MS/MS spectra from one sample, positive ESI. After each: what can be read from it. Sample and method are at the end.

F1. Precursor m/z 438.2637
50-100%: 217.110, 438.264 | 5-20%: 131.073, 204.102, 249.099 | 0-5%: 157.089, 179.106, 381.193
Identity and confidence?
Best ion formula, uncertain: C27H36NO4+. tR 8.3 min.
Ranked candidates for C27H35NO4 [M+H]+: CCCCc1ccc(C(=O)CC2CCCCC(c3ccc(OC)c(OC)c3)=N2)c(OC)c1 (0.32) | none of these (0.68)

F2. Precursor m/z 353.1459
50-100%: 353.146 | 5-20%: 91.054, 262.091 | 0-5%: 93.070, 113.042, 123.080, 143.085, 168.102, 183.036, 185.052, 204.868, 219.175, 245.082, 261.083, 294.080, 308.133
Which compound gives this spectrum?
[M]+ of C25H22P, probably Benzyltriphenylphosphonium, c1ccc(C[P+](c2ccccc2)(c2ccccc2)c2ccccc2)cc1. tR 8.3 min.

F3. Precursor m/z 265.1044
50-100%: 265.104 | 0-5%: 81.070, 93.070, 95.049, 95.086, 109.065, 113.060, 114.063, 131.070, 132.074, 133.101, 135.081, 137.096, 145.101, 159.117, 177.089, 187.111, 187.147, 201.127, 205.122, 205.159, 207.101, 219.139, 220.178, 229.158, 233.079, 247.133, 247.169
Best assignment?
Losses from the precursor: CH4O to 233.079. Best ion formula, uncertain: C12H18NaO5+. tR 8.4 min.
